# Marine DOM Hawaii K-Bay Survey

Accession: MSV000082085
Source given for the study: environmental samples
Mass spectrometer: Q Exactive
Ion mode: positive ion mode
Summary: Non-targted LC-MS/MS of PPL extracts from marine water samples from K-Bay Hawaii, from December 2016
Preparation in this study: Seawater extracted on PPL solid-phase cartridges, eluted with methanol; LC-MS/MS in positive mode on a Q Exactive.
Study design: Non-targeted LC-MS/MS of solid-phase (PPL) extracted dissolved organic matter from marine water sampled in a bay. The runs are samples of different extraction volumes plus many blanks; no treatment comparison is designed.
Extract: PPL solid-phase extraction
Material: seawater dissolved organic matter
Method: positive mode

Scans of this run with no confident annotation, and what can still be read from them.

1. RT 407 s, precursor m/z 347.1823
# very strong [above 50% of base peak]
347.1840 [precursor]
# strong [20-50%]
329.1746 [C18H26NaO4+ (H2O lost)]
# medium [5-20%]
283.1684 [C17H24NaO2+ (CH2O2 + H2O lost)],329.1365,330.1733,157.1003 [C12H13+],301.1792 [C17H26NaO3+ (CH2O2 lost)],119.0855 [C9H11+],311.1623,171.1168 [C13H15+],241.1580,185.1327 [C14H17+],213.1270 [C15H17O+],197.1327 [C15H17+],201.1268 [C14H17O+],217.1224 [C14H17O2+],191.1062 [C12H15O2+],93.0699 [C7H9+],173.0958 [C12H13O+],313.1431,227.1439 [C16H19O+],131.0857 [C10H11+]
Interpretation: Tentative composition C18H28NaO5+.

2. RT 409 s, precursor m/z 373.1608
# very strong [above 50% of base peak]
373.1614 [precursor]
# medium [5-20%]
355.1901,119.0856 [C9H11+],333.1672,111.0802 [C7H11O+],215.1082 [C14H15O2+],355.1507 [C19H24NaO5+ (H2O lost)],243.1386 [C16H19O2+],157.1004 [C12H13+],173.0958 [C12H13O+]
# weak [below 5%]
177.0912 [C11H13O2+],303.1595 [C18H23O4+ (CH3NaO2 lost)],95.0860 [C7H11+],159.1170 [C12H15+],93.0698 [C7H9+],85.0285 [C4H5O2+],83.0490 [C5H7O+],197.9941,107.0856 [C8H11+],163.0743 [C10H11O2+],205.1216 [C13H17O2+],91.0543 [C7H7+]
Interpretation: Tentative composition C19H26NaO6+.

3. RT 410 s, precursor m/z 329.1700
# very strong [above 50% of base peak]
329.1737 [precursor]
# strong [20-50%]
207.1241,124.0870,165.1137
# medium [5-20%]
90.9767,166.0972,295.1538,283.1688 [C17H24NaO2+ (CH2O2 lost)],148.0868,145.1009 [C11H13+],119.0854 [C9H11+],131.0858 [C10H11+]
# weak [below 5%]
98.9842,159.1168 [C12H15+],223.1131 [C16H15O+],105.0698 [C8H9+],133.1016 [C10H13+],95.0857 [C7H11+],123.0807 [C8H11O+],125.0966 [C8H13O+],157.1017 [C12H13+],185.0952 [C13H13O+]
Interpretation: Tentative composition C18H26NaO4+. This scan alone may not settle the call.

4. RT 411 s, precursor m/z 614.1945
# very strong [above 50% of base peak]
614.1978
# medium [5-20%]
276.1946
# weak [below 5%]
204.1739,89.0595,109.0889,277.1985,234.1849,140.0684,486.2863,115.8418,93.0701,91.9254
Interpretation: Small ions: 93.0701 C7H9+, 89.0595 C4H9O2+. No formula scored well. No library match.

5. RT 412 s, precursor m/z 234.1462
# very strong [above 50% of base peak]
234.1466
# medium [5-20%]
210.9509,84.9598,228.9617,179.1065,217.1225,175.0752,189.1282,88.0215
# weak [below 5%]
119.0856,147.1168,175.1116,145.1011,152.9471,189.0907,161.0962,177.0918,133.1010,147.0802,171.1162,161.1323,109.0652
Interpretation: Tentative composition C12H21NNaO2+. Another ion of the same compound would help confirm this.

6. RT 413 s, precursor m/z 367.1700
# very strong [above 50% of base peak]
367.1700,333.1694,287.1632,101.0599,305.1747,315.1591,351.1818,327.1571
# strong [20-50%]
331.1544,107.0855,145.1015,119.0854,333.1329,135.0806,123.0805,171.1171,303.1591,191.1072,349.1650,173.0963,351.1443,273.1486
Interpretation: Small ions: 171.1171 C13H15+, 145.1015 C11H13+, 119.0854 C9H11+, 107.0855 C8H11+. No formula scored well. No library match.

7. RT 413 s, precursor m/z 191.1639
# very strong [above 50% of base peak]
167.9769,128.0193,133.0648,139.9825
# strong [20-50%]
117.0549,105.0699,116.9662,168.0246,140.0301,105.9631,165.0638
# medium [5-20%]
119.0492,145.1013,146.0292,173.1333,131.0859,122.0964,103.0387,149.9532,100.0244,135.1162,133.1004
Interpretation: Tentative composition C10H23O3+. This scan alone may not settle the call. Some main peaks are unassigned, so the spectrum may be mixed.

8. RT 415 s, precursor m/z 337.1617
# very strong [above 50% of base peak]
337.1622 [precursor],321.1674,315.1158,319.1539 [C16H24NaO5+ (H2O lost)]
# strong [20-50%]
301.1427,257.1536,259.1329 [C16H19O3+ (H7NaO3 lost)],303.1592,245.1535 [C16H21O2+ (H5NaO4 lost)],95.0858 [C7H11+],319.1902
# medium [5-20%]
107.0853 [C8H11+],159.1170 [C12H15+],314.9248,273.1488,231.1381 [C15H19O2+],145.1014 [C11H13+],185.1328 [C14H17+],133.1015 [C10H13+],173.0959 [C12H13O+],97.0646 [C6H9O+],213.1274 [C15H17O+]
Interpretation: Tentative composition C16H26NaO6+.

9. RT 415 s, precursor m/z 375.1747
# very strong [above 50% of base peak]
375.1777 [precursor],353.0526
# medium [5-20%]
311.1623 [C18H24NaO3+ (CH2O2 + H2O lost)],357.1309,358.1681,329.1757,105.0700 [C8H9+],95.0858 [C7H11+],357.1687 [C19H26NaO5+ (H2O lost)],283.1697 [C19H23O2+ (H5NaO4 lost)],199.1118 [C14H15O+],213.1274 [C15H17O+],269.1527,335.0420,173.0957 [C12H13O+],147.1166 [C11H15+],119.0857 [C9H11+],143.0858 [C11H11+],171.1174 [C13H15+],273.1485 [C17H21O3+],271.1685,161.0969 [C11H13O+]
Interpretation: Tentative composition C19H28NaO6+. This scan alone may not settle the call.

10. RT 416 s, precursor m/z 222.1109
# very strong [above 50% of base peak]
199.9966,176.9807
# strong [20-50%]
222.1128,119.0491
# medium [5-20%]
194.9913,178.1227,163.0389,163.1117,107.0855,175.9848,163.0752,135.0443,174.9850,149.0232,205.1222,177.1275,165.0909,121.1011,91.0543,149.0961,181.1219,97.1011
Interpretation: Tentative composition C12H16NO3+. This scan alone may not settle the call. Some main peaks are unassigned, so the spectrum may be mixed.

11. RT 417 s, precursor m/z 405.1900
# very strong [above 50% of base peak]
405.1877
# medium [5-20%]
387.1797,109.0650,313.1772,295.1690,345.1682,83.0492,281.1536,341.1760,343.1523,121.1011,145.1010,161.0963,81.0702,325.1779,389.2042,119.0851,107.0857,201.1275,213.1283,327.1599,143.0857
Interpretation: Precursor loses H2O to 387.1797, C2H4O2 to 345.1682, CH2O2 + H2O to 341.1760. Small ions: 145.1010 C11H13+, 143.0857 C11H11+, 121.1011 C9H13+, 119.0851 C9H11+, 107.0857 C8H11+, 81.0702 C6H9+. No formula scored well. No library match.

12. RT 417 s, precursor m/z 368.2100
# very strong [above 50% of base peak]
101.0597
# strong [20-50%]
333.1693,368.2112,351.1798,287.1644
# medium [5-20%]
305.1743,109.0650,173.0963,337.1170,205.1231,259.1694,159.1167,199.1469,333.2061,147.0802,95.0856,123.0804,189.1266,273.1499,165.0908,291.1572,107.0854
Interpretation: Small ions: 159.1167 C12H15+, 107.0854 C8H11+, 95.0856 C7H11+. No formula scored well. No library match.

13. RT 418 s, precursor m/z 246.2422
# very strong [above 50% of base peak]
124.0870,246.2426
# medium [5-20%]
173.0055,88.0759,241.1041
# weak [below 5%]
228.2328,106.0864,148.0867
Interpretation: Composition C14H32NO2+; not identified further.

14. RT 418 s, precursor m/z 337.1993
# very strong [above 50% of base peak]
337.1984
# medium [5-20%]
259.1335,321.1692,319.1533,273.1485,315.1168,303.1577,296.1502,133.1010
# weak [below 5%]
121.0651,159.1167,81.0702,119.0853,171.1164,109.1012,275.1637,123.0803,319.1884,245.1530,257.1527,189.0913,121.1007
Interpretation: Precursor loses H2O to 319.1884. Small ions: 171.1164 C13H15+, 159.1167 C12H15+, 133.1010 C10H13+, 121.1007 C9H13+, 119.0853 C9H11+, 109.1012 C8H13+, 81.0702 C6H9+. No formula scored well. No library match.

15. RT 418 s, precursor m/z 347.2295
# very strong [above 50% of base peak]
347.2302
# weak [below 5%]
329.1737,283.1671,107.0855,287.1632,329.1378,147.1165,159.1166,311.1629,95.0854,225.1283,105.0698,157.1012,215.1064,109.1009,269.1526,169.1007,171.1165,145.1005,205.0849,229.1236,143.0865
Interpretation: Small ions: 147.1165 C11H15+, 145.1005 C11H13+, 143.0865 C11H11+, 109.1009 C8H13+, 107.0855 C8H11+, 105.0698 C8H9+, 95.0854 C7H11+. No formula scored well. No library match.
